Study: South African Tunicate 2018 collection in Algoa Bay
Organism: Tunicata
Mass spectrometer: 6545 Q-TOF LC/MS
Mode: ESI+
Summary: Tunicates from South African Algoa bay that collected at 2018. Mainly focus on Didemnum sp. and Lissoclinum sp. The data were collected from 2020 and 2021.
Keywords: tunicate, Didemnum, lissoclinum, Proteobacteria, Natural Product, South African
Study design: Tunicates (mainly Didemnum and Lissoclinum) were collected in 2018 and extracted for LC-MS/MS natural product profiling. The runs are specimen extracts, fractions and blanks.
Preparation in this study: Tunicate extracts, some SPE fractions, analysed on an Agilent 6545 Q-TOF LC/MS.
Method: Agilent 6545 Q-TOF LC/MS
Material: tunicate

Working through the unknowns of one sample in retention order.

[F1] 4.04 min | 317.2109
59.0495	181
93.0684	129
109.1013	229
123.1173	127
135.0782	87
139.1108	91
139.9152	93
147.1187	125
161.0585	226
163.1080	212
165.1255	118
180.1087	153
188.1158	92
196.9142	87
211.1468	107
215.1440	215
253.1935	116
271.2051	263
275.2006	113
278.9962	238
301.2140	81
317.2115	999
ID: C20H29O3+; most likely C20H28O3 as [M+H]+. No structure assigned.

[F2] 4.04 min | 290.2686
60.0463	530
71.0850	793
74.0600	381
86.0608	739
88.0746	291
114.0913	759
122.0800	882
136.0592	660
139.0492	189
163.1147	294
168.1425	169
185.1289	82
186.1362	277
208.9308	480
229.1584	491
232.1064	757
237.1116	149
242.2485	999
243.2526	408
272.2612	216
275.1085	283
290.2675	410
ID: Composition C16H36NO3+; not identified further.

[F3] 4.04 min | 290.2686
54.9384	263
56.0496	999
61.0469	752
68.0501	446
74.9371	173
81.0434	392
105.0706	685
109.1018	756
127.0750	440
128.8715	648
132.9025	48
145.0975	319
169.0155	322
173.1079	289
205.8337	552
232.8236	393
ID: Composition C16H36NO3+; not identified further. A better scan would help confirm this.

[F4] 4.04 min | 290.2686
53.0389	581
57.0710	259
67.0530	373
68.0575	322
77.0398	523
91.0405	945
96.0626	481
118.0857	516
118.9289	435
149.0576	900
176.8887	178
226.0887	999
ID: Composition C16H36NO3+; not identified further. A better scan would help confirm this. Some main peaks are unassigned, so the spectrum may be mixed.

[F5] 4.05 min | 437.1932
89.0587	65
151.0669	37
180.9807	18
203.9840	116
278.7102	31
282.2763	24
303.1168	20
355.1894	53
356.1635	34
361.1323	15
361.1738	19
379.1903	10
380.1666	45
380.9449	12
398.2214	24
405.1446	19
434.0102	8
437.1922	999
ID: Tentative composition C24H30NaO6+. A better scan would help confirm this.

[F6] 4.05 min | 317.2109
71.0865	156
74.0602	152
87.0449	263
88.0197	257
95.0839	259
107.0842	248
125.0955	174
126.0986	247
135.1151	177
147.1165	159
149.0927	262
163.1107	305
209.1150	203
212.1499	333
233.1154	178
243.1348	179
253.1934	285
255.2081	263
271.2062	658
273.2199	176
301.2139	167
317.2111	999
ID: Composition C20H29O3+; not identified further.

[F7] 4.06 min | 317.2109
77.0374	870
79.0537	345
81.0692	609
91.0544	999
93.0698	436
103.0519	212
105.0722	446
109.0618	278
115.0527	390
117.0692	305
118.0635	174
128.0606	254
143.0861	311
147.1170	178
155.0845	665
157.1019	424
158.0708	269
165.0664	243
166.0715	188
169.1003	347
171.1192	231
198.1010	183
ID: C20H29O3+; most likely C20H28O3 as [M+H]+. No structure assigned. Estimated probability 0.82.
Ranked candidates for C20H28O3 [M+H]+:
  0.19 Gestronol, CC(=O)C1(O)CCC2C3CCC4=CC(=O)CCC4C3CCC21C
  0.04 CC12CCC3C4CCC(=O)C=C4CCC3C13CC3CC2(O)CO
  0.77 not listed
Assigned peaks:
  m/z 79.0537 C6H7+
  m/z 81.0692 C6H9+
  m/z 91.0544 C7H7+
  m/z 93.0698 C7H9+
  m/z 117.0692 C9H9+
  m/z 143.0861 C11H11+ loss of C9H18O3
  m/z 147.1170 C11H15+ loss of C9H14O3
  m/z 155.0845 C12H11+ loss of C8H18O3
  m/z 157.1019 C12H13+ loss of C8H16O3
  m/z 169.1003 C13H13+ loss of C7H16O3

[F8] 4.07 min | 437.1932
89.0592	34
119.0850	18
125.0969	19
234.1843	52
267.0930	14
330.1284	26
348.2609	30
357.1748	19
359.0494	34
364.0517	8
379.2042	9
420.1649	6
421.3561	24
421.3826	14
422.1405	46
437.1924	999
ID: Tentative composition C24H30NaO6+. A better scan would help confirm this.

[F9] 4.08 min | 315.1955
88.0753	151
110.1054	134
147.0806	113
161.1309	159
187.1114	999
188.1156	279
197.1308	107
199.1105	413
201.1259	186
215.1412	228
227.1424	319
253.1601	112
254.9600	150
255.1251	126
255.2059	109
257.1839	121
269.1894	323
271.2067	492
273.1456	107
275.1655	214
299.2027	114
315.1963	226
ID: Tentatively CC(C)c1ccc2c(c1)C(=O)CC1C(C)(C(=O)O)CCCC21C or a related isomer (C20H26O3, [M+H]+). Estimated probability 0.57.
Ranked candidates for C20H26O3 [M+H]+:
  0.31 CC(C)c1ccc2c(c1)C(=O)CC1C(C)(C(=O)O)CCCC21C
  0.14 CC(C)c1ccc2c(c1)C(=O)CC1C(C)(OC=O)CCCC21C
  0.55 not listed
Assigned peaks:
  m/z 147.0806 C10H11O+ loss of C10H16O2
  m/z 187.1114 C13H15O+ loss of C7H12O2
  m/z 199.1105 C14H15O+ loss of C6H12O2
  m/z 227.1424 C16H19O+ loss of C4H8O2
  m/z 269.1894 C19H25O+ loss of CH2O2
  m/z 271.2067 C19H27O+ loss of CO2
  m/z 275.1655 C17H23O3+ loss of C3H4
  m/z 315.1963 precursor

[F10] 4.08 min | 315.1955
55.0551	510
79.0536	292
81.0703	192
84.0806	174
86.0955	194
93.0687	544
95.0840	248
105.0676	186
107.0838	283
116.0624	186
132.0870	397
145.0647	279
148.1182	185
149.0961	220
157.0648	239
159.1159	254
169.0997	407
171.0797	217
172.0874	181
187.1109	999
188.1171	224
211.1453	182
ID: By mass alone: 159.1159 C12H15+, 149.0961 C10H13O+, 86.0955 C5H12N+, 84.0806 C5H10N+, 81.0703 C6H9+, 79.0536 C6H7+.

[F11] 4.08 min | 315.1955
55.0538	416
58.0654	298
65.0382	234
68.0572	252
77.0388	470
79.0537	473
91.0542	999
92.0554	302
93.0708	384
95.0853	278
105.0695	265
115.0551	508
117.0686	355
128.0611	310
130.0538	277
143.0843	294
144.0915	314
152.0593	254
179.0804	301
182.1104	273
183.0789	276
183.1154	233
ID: Composition C20H27O3+; not identified further.

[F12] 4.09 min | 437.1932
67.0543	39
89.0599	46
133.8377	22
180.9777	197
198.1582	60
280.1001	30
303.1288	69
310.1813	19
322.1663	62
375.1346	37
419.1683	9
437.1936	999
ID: Tentative composition C24H30NaO6+. A better scan would help confirm this.

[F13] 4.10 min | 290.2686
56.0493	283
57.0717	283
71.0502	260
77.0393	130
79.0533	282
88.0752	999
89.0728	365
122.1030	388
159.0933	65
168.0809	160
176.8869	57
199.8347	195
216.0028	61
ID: Tentative composition C16H36NO3+. A better scan would help confirm this. Estimated probability 0.90.
Ranked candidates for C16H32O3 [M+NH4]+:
  0.14 hydroxyhexadecanoate, CCCCCCCCCCCCCCC(O)C(=O)O
  0.86 not listed
Assigned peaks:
  m/z 56.0493 C3H6N+
  m/z 77.0393 C6H5+
  m/z 79.0533 C6H7+
  m/z 88.0752 C4H10NO+

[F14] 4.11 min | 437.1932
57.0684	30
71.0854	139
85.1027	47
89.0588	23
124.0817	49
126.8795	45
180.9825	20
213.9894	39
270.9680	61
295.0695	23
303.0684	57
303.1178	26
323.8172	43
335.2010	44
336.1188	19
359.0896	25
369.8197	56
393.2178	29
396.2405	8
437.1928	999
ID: Tentative composition C24H30NaO6+. A better scan would help confirm this.

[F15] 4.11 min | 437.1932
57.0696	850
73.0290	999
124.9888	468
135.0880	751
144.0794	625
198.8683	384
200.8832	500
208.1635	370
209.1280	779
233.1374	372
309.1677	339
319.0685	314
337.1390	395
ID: Tentative composition C24H30NaO6+. A better scan would help confirm this.

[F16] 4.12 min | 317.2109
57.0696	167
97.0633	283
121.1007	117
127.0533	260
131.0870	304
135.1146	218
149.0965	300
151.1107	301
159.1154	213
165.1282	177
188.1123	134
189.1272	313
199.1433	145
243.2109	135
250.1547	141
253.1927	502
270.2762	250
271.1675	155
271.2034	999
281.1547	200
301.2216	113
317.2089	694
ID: C20H29O3+; most likely C20H28O3 as [M+H]+. No structure assigned.

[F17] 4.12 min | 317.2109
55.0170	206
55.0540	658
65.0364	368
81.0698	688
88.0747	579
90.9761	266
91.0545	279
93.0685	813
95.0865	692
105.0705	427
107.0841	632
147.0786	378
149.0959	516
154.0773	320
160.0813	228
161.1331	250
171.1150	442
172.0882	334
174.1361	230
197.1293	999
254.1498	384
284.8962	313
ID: Composition C20H29O3+; not identified further.

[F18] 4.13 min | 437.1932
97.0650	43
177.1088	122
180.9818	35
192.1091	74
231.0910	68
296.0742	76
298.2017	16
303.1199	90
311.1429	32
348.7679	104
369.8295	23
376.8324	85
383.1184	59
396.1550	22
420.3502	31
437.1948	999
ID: Tentative composition C24H30NaO6+. A better scan would help confirm this.

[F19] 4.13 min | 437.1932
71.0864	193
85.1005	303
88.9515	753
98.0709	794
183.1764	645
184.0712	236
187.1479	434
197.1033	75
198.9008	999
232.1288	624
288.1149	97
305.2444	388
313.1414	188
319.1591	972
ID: Tentative composition C24H30NaO6+. A better scan would help confirm this. Some main peaks are unassigned, so the spectrum may be mixed.

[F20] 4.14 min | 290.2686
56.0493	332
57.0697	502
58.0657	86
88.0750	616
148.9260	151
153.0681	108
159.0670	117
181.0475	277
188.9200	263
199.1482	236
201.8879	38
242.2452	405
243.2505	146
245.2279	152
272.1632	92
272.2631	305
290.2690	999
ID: C16H36NO3+; most likely C16H35NO3 as [M+H]+. No structure assigned.

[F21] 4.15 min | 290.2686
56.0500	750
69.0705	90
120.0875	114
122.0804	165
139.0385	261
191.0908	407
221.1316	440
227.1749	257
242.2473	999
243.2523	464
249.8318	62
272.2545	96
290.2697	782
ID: Composition C16H36NO3+; not identified further.

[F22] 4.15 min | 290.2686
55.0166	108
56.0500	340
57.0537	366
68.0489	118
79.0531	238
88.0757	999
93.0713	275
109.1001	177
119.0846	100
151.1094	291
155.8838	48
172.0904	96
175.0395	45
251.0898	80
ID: Tentative composition C16H36NO3+. Estimated probability 0.78.
Ranked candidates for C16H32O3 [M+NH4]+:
  0.30 16-hydroxypalmitic acid, O=C(O)CCCCCCCCCCCCCCCO
  0.70 not listed
Assigned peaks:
  m/z 56.0500 C3H6N+
  m/z 68.0489 C4H6N+
  m/z 88.0757 C4H10NO+
  m/z 119.0846 C9H11+ loss of C7H25NO3
